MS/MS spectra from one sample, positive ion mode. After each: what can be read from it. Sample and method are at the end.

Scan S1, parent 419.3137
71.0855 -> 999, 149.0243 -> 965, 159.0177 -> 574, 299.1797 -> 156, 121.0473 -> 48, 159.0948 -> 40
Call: Ion formula probably C26H43O4+. Eluted at 1467 s.

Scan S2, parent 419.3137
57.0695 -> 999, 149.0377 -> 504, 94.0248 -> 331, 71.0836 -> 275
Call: Tentatively Diisononyl phthalate, CC(C)CCCCCCOC(=O)c1ccccc1C(=O)OCCCCCCC(C)C or a related isomer (C26H42O4, [M+H]+). Estimated probability 0.52. Eluted at 1500 s.
Chance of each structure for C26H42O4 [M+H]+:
- Diisononyl phthalate, CC(C)CCCCCCOC(=O)c1ccccc1C(=O)OCCCCCCC(C)C, p=0.48
- Bis(3,5,5-trimethylhexyl) phthalate, CC(CCOC(=O)c1ccccc1C(=O)OCCC(C)CC(C)(C)C)CC(C)(C)C, p=0.03
- other, p=0.49
Peaks:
- 57.0695: C4H9+

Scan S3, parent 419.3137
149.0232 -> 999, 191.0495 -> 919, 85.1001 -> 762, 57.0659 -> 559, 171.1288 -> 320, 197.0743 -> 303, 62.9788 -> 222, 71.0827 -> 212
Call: Ion formula probably C24H44NaO4+. Eluted at 1547 s.

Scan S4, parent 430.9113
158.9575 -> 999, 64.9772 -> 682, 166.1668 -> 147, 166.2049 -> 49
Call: Likely inorganic or metal-containing ion. Estimated probability 0.65. Eluted at 1568 s.

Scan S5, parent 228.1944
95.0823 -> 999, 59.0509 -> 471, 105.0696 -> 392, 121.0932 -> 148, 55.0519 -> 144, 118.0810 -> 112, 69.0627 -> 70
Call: Ion formula probably C13H26NO2+. This scan alone may not settle the call. Much of the strong signal is not assigned to this ion. Eluted at 1591 s.

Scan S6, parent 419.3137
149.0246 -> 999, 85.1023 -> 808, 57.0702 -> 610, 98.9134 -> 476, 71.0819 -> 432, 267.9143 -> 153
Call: The ion is C26H43O4+. This scan alone may not settle the call. Eluted at 1597 s.

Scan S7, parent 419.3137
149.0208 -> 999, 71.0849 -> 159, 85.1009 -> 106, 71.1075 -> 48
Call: Ion C26H43O4+, likely [M+H]+ of C26H42O4; structure open. Much of the strong signal is not assigned to this ion. Eluted at 1617 s.

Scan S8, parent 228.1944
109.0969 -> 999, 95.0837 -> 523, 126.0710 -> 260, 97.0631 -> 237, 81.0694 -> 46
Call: Ion formula probably C13H26NO2+. Much of the strong signal is not assigned to this ion. Eluted at 1618 s.

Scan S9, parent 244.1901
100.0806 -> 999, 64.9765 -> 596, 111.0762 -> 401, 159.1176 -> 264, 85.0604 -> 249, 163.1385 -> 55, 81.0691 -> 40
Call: Ion formula probably C13H26NO3+. This scan alone may not settle the call. Much of the strong signal is not assigned to this ion. Eluted at 1619 s.

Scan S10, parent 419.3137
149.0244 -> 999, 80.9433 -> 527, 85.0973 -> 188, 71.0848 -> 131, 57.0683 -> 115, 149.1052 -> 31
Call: The ion is C26H43O4+. This scan alone may not settle the call. Eluted at 1658 s.

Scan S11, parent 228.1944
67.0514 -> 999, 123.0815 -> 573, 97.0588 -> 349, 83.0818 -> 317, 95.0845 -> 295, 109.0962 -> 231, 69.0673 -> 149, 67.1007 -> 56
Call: Ion formula probably C13H26NO2+. This scan alone may not settle the call. Much of the strong signal is not assigned to this ion. Eluted at 1663 s.

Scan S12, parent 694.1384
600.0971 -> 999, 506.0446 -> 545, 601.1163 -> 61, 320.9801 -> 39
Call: Ion formula probably C36H31N3O6P3+. This scan alone may not settle the call. Estimated probability 0.63. Eluted at 1693 s.
Chance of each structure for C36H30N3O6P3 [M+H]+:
- c1ccc(OP2(Oc3ccccc3)=NP(Oc3ccccc3)(Oc3ccccc3)=NP(Oc3ccccc3)(Oc3ccccc3)=N2)cc1, p=0.36
- other, p=0.64
Peaks:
- 600.0971: C30H25N3O5P3+
- 601.1163: C31H28N2O5P3+

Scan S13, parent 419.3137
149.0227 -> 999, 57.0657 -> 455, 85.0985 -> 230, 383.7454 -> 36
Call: Ion C26H43O4+, likely [M+H]+ of C26H42O4; structure open. Likely class: Benzene and substituted derivatives. Estimated probability 0.78. Eluted at 1698 s.
Chance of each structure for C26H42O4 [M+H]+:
- Diisononyl phthalate, CC(C)CCCCCCOC(=O)c1ccccc1C(=O)OCCCCCCC(C)C, p=0.30
- other, p=0.70
Peaks:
- 149.0227: C8H5O3+

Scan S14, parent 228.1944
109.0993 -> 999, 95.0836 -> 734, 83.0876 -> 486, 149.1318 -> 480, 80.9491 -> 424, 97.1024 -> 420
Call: Ion formula probably C13H26NO2+. The call may need more than this one scan. Much of the strong signal is not assigned to this ion. Eluted at 1726 s.

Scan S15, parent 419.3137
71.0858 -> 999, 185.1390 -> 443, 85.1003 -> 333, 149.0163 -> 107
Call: Ion formula probably C26H43O4+. This scan alone may not settle the call. Estimated probability 0.83. Eluted at 1769 s.
Chance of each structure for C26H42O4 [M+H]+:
- Diisononyl phthalate, CC(C)CCCCCCOC(=O)c1ccccc1C(=O)OCCCCCCC(C)C, p=0.28
- other, p=0.72
Peaks:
- 71.0858: C5H11+
- 85.1003: C6H13+

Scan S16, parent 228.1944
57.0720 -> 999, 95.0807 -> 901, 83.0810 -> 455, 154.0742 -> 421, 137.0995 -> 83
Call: Ion formula probably C13H26NO2+. Much of the strong signal is not assigned to this ion. Eluted at 1788 s.

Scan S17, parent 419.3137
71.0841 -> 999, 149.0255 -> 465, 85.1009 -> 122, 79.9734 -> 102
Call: Ion formula probably C24H44NaO4+. Eluted at 1794 s.

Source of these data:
Mass spectrometer: 6530A Q-TOF LC/MS
Preparation in this study: Standards analysed by LC-MS/MS on an Agilent 6530A Q-TOF with collision energies of 10, 20 and 30 eV.
Sample metadata: run type: standard
Study: Schizokinen and its analogues - MS2 - molecular networking
Keywords: Schizokinen derivatives MS2
